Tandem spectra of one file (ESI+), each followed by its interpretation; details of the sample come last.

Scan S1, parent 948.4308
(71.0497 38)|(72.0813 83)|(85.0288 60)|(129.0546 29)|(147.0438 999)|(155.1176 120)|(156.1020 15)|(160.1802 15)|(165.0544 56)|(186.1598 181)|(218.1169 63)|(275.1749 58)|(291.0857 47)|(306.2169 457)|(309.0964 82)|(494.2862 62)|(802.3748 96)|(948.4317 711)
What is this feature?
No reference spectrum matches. No confident formula. Low-mass fragments fit 85.0288 C4H5O2+, 72.0813 C4H10N+. RT 2.0 min.

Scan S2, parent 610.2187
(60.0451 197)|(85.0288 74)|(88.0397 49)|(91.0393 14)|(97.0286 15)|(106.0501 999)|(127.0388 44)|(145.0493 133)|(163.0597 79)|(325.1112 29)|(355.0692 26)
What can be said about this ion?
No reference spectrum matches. No confident formula. Low-mass fragments fit 106.0501 C3H8NO3+, 85.0288 C4H5O2+, 60.0451 C2H6NO+. RT 1.8 min.

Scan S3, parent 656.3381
(69.0340 23) C4H5O+|(72.0813 89) C4H10N+|(83.0496 18) C5H7O+|(85.0288 36) C4H5O2+|(87.0444 22) C4H7O2+|(111.0442 33) C6H7O2+|(127.0389 18) C6H7O3+|(129.0545 123) C6H9O3+|(145.0494 29) C6H9O4+|(147.0438 198) C9H7O2+|(155.1176 105) C8H15N2O+|(186.1598 174) C9H20N3O+|(189.0753 48) C8H13O5+|(218.1171 49) C13H16NO2+|(275.1744 34) C16H23N2O2+|(306.2170 255) C17H28N3O2+|(625.2973 40) C30H45N2O12+ (CH5N lost)|(656.3378 999) C31H50N3O12+ precursor
Annotation?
Ion formula probably C31H50N3O12+. RT 1.9 min.

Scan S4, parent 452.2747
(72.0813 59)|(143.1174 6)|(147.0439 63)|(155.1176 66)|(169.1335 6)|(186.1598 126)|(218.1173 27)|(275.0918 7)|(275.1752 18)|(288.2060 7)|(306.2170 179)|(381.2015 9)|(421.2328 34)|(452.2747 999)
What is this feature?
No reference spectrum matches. Ranked ion formulas (unconfirmed): C23H38N3O6+, score 0.29. Losses from the precursor: CH5N to 421.2328, C6H10O4 to 306.2170. Low-mass fragments fit 72.0813 C4H10N+. RT 1.9 min.

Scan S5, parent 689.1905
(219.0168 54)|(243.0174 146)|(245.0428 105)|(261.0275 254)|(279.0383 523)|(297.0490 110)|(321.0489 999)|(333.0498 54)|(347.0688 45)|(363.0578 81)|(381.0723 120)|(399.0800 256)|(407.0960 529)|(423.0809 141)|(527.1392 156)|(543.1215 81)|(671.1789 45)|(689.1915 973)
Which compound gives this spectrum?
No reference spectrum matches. Ranked ion formulas (unconfirmed): C34H33N4O10S+, score 0.10. Losses from the precursor: C6H10O5 to 527.1392. RT 1.8 min.

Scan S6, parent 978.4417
(71.0497 31)|(72.0813 92) C4H10N+|(85.0287 51) C4H5O2+|(129.0547 32)|(145.0283 40) C9H5O2+|(147.0438 238) C9H7O2+|(155.1176 152) C8H15N2O+|(177.0543 978) C10H9O3+|(186.1598 210) C9H20N3O+|(195.0652 26)|(218.1174 72) C13H16NO2+|(275.1743 61) C16H23N2O2+|(306.2170 528) C17H28N3O2+|(321.0964 40) C16H17O7+|(339.1068 86) C16H19O8+|(494.2854 73)|(832.3845 108)|(978.4421 999) C47H68N3O19+ precursor
What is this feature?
Ion formula probably C47H68N3O19+. RT 2.0 min.

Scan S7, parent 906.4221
(71.0497 42) C4H7O+|(72.0813 128) C4H10N+|(85.0289 67) C4H5O2+|(129.0548 34)|(147.0438 999) C9H7O2+|(150.0911 28)|(155.1176 206) C8H15N2O+|(156.1016 57) C8H14NO2+|(165.0544 58) C9H9O3+|(186.1598 261) C9H20N3O+|(218.1175 64) C13H16NO2+|(275.1751 80) C16H23N2O2+|(291.0866 40)|(306.2169 892) C17H28N3O2+|(309.0958 85)|(452.2755 35)|(760.3629 85)|(906.4210 675) C44H64N3O17+ precursor
Best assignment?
Ion formula probably C44H64N3O17+. RT 1.9 min.

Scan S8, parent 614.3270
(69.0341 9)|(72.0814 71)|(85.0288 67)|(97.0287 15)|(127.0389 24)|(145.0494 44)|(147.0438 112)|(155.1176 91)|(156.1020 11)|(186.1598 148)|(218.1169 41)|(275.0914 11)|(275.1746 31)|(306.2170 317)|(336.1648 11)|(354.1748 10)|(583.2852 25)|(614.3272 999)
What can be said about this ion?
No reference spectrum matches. No confident formula. Low-mass fragments fit 85.0288 C4H5O2+, 72.0814 C4H10N+. RT 1.9 min.

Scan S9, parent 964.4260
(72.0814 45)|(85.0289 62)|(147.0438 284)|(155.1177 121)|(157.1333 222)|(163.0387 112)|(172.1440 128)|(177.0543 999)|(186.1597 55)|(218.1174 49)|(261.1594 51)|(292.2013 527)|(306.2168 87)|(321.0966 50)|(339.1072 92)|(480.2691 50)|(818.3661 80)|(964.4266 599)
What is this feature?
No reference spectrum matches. No confident formula. Low-mass fragments fit 172.1440 C8H18N3O+, 85.0289 C4H5O2+. RT 1.9 min.

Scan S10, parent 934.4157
(71.0497 37)|(85.0288 60) C4H5O2+|(112.0759 42) C6H10NO+|(129.0545 38)|(147.0438 999) C9H7O2+|(155.1175 107) C8H15N2O+|(157.1333 221) C8H17N2O+|(165.0545 56) C9H9O3+|(172.1441 124) C8H18N3O+|(218.1170 34)|(261.1591 47) C15H21N2O2+|(291.0852 45)|(292.2013 486) C16H26N3O2+|(309.0962 94) C15H17O7+|(384.2269 40) C22H30N3O3+|(480.2691 43)|(788.3605 67) C39H54N3O14+|(934.4158 328) C45H64N3O18+ precursor
Identity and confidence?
Ion formula probably C45H64N3O18+. RT 2.0 min.

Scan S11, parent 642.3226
(72.0815 39) C4H10N+|(85.0288 52) C4H5O2+|(111.0441 38) C6H7O2+|(112.0757 43) C6H10NO+|(121.0647 61) C8H9O+|(129.0546 183) C6H9O3+|(138.0912 46) C8H12NO+|(145.0489 40) C6H9O4+|(147.0438 254) C9H7O2+|(155.1176 127) C8H15N2O+|(157.1333 272) C8H17N2O+|(172.1440 194) C8H18N3O+|(189.0753 73) C8H13O5+|(218.1168 48) C13H16NO2+|(220.1179 42) C9H18NO5+|(261.1589 39) C15H21N2O2+|(292.2012 438) C16H26N3O2+|(642.3220 999) C30H48N3O12+ precursor
Best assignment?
Ion formula probably C30H48N3O12+. RT 1.9 min.

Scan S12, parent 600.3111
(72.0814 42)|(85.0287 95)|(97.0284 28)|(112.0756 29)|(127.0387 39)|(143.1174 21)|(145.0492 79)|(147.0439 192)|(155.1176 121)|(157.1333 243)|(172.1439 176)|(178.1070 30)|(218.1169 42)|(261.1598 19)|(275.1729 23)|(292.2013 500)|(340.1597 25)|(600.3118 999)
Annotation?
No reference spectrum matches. Ranked ion formulas (unconfirmed): C28H46N3O11+, score 0.16; C32H46N3O6S+, score 0.09. Low-mass fragments fit 172.1439 C8H18N3O+, 85.0287 C4H5O2+, 72.0814 C4H10N+. RT 1.9 min.

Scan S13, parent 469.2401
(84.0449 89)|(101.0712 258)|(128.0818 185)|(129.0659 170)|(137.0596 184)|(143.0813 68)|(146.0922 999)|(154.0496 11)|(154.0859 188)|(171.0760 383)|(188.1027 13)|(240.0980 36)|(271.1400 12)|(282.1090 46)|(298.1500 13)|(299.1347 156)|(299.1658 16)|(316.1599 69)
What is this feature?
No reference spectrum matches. Ranked ion formulas (unconfirmed): C20H33N6O7+, score 0.12. Low-mass fragments fit 171.0760 C7H11N2O3+, 146.0922 C5H12N3O2+, 143.0813 C6H11N2O2+, 129.0659 C5H9N2O2+, 128.0818 C5H10N3O+, 101.0712 C4H9N2O+, 84.0449 C4H6NO+. RT 1.9 min.

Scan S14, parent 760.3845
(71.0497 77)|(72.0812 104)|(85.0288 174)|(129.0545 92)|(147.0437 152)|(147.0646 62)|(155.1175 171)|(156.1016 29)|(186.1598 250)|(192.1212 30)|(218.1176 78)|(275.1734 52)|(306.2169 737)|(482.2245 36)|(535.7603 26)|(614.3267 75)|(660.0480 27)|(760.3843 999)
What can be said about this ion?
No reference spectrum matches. No confident formula. Losses from the precursor: C6H10O4 to 614.3267. Low-mass fragments fit 85.0288 C4H5O2+, 72.0812 C4H10N+, 71.0497 C4H7O+. RT 1.9 min.

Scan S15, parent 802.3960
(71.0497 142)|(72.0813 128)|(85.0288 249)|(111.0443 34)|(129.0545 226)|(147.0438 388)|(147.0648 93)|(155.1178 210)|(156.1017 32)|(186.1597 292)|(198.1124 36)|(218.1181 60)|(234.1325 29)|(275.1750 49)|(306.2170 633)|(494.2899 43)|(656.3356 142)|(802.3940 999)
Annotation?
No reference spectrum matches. No confident formula. Low-mass fragments fit 111.0443 C6H7O2+, 85.0288 C4H5O2+, 72.0813 C4H10N+, 71.0497 C4H7O+. RT 1.9 min.

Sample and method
Sample origin: Selaginella kraussiana
Mass spectrometer: Orbitrap Fusion
This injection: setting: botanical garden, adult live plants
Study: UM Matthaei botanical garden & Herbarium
